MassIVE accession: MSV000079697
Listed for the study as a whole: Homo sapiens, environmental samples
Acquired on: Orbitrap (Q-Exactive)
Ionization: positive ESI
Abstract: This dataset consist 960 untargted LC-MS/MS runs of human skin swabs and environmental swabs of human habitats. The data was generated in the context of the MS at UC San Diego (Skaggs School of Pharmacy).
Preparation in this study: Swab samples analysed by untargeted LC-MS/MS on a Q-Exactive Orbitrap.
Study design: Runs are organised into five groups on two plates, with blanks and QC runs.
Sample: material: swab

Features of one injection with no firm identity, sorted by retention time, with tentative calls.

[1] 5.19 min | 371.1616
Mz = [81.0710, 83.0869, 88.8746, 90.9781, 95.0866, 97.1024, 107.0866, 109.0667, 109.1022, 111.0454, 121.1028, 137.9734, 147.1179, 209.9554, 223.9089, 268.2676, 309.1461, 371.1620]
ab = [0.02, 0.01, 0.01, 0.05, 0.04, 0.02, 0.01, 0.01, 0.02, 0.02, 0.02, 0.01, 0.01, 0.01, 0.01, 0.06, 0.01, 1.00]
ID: Tentative composition C20H28KO4+. Another ion of the same compound would help confirm this.

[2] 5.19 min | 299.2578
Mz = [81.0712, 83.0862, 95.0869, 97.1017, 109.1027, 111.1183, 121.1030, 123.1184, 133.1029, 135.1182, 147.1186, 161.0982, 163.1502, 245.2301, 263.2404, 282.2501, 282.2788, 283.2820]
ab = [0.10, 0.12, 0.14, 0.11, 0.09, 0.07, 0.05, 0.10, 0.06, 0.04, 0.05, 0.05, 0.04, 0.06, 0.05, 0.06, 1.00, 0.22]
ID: Ion formula C18H35O3+; adduct and structure open. This scan alone may not settle the call. Much of the strong signal is not assigned to this ion.

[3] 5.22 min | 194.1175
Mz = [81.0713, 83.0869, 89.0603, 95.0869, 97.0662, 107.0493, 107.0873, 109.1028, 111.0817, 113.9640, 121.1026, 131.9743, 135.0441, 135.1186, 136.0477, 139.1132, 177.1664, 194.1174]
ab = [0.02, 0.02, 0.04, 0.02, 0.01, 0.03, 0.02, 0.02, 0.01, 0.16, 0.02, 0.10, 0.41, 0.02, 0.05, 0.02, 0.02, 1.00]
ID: Ion formula C11H16NO2+; adduct and structure open. This scan alone may not settle the call. (p = 0.97).
Annotated peaks: 194.1174 C11H16NO2+ (precursor); 135.0441 C8H7O2+ (C3H9N lost); 107.0493 C7H7O+ (C4H9NO lost)

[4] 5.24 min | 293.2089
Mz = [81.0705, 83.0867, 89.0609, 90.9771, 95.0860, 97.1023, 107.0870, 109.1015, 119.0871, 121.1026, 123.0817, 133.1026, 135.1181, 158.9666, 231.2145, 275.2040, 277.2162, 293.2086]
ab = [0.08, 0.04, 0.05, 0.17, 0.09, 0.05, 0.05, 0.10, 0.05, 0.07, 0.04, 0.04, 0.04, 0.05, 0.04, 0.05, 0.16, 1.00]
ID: Ion formula C16H30NaO3+; adduct and structure open. Another ion of the same compound would help confirm this.

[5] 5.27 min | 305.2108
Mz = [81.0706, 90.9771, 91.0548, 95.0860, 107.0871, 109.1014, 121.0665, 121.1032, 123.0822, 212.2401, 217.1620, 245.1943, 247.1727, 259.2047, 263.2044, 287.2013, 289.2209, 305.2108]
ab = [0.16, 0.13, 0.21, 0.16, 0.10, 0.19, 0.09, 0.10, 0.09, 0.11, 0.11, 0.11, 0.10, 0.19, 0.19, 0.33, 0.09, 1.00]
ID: Ion formula C19H29O3+; adduct and structure open.

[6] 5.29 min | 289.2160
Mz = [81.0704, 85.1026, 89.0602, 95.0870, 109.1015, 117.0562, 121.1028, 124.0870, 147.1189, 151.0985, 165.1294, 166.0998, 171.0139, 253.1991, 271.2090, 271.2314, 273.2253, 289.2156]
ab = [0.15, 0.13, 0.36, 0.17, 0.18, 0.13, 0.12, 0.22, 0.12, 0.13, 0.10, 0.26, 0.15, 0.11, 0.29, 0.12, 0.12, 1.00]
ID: Ion formula C19H29O2+; adduct and structure open.

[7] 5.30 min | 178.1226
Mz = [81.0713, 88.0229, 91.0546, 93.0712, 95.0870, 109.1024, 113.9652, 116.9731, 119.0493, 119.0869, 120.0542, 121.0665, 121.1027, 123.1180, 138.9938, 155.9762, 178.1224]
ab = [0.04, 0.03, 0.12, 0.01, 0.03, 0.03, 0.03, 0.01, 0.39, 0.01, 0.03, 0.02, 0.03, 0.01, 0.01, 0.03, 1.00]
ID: Ion formula C11H16NO+; adduct and structure open. This scan alone may not settle the call. (p = 0.95).
Annotated peaks: 178.1224 C11H16NO+ (precursor); 119.0493 C8H7O+ (C3H9N lost); 109.1024 C8H13+ (C3H3NO lost); 91.0546 C7H7+ (C4H9NO lost)

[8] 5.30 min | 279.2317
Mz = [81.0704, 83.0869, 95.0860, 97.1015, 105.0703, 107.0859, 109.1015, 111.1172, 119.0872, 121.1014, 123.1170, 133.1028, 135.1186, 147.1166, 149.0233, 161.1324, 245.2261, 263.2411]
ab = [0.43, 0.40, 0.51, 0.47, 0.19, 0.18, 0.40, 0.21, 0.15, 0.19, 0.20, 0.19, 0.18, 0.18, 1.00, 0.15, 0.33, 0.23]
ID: Ion formula C18H31O2+; adduct and structure open. Likely class: Fatty Acyls. (p = 0.99).
Annotated peaks: 161.1324 C12H17+ (C6H14O2 lost); 147.1166 C11H15+ (C7H16O2 lost); 123.1170 C9H15+ (C9H16O2 lost); 121.1014 C9H13+ (C9H18O2 lost); 111.1172 C8H15+ (C10H16O2 lost); 109.1015 C8H13+ (C10H18O2 lost); 107.0859 C8H11+ (C10H20O2 lost); 105.0703 C8H9+ (C10H22O2 lost); 97.1015 C7H13+ (C11H18O2 lost); 95.0860 C7H11+ (C11H20O2 lost); 81.0704 C6H9+ (C12H22O2 lost)

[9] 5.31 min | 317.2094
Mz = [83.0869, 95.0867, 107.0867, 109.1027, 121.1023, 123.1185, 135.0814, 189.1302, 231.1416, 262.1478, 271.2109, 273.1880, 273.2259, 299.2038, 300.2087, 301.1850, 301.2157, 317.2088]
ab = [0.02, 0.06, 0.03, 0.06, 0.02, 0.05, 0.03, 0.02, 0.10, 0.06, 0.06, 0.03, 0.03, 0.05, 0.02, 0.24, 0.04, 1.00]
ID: Tentative composition C18H30NaO3+. This scan alone may not settle the call.

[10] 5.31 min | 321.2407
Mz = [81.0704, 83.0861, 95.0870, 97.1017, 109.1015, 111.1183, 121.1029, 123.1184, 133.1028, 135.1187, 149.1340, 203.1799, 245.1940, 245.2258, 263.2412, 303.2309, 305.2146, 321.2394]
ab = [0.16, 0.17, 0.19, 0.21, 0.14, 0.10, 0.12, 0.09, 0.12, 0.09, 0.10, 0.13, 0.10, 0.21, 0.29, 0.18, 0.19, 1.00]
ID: Tentative composition C18H34NaO3+. This scan alone may not settle the call.

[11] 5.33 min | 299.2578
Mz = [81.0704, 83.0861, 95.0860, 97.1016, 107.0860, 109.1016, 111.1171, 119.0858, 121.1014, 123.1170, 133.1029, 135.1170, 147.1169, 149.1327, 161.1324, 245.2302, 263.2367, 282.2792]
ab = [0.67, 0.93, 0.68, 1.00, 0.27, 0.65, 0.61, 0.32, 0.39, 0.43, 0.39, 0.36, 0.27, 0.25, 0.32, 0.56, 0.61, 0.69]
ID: Likely formula C18H34O3 ([M+H]+, ion C18H35O3+). (p = 0.79).
Annotated peaks: 263.2367 C18H31O+ (2 H2O lost); 161.1324 C12H17+ (C6H18O3 lost); 149.1327 C11H17+ (C7H18O3 lost); 147.1169 C11H15+ (C7H20O3 lost); 135.1170 C10H15+ (C8H20O3 lost); 123.1170 C9H15+ (C9H20O3 lost); 121.1014 C9H13+ (C9H22O3 lost); 119.0858 C9H11+ (C9H24O3 lost); 111.1171 C8H15+ (C10H20O3 lost); 109.1016 C8H13+ (C10H22O3 lost); 107.0860 C8H11+ (C10H24O3 lost); 97.1016 C7H13+; 95.0860 C7H11+; 83.0861 C6H11+; 81.0704 C6H9+
Candidates for C18H34O3 [M+H]+, with the chance of each: FA 18:1+1O, CCCCCCCCC1OC1CCCCCCCC(=O)O 0.30; 10-Oxooctadecanoic acid, CCCCCCCCC(=O)CCCCCCCCC(=O)O 0.05; 12-Oxooctadecanoic acid, CCCCCCC(=O)CCCCCCCCCCC(=O)O 0.04; not listed 0.61

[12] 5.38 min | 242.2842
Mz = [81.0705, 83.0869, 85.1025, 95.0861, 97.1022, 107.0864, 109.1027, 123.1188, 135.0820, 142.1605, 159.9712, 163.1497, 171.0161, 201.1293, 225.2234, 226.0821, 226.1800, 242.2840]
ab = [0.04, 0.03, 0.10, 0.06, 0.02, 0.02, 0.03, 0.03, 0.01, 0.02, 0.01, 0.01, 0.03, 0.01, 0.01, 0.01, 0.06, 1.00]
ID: Ion formula C16H36N+; adduct and structure open. This scan alone may not settle the call.

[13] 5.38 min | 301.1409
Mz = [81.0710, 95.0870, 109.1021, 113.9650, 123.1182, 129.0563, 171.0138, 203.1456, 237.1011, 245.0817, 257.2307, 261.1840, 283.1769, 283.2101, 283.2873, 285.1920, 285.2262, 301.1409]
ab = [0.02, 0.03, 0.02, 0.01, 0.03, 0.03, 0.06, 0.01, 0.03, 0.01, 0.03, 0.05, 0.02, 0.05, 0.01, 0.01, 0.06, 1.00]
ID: Tentative composition C16H22NaO4+. This scan alone may not settle the call.

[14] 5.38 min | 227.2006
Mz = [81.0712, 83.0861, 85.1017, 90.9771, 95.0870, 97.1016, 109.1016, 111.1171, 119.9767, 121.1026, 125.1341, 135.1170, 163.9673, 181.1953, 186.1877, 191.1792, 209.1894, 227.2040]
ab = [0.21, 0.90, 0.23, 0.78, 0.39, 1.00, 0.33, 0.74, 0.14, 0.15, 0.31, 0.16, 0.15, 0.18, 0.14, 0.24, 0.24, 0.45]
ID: Likely formula C14H26O2 ([M+H]+, ion C14H27O2+). This scan alone may not settle the call. (p = 0.89).
Annotated peaks: 191.1792 C14H23+ (2 H2O lost); 181.1953 C13H25+ (CH2O2 lost); 111.1171 C8H15+ (C6H12O2 lost); 109.1016 C8H13+ (C6H14O2 lost); 97.1016 C7H13+ (C7H14O2 lost); 85.1017 C6H13+ (C8H14O2 lost); 83.0861 C6H11+ (C8H16O2 lost)

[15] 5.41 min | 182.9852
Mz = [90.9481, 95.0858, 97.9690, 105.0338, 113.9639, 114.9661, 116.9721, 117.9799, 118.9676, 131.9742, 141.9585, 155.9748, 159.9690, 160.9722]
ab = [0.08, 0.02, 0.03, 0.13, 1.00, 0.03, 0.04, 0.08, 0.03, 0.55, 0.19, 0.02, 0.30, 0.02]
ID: Likely inorganic or metal-containing ion. (p = 0.80)
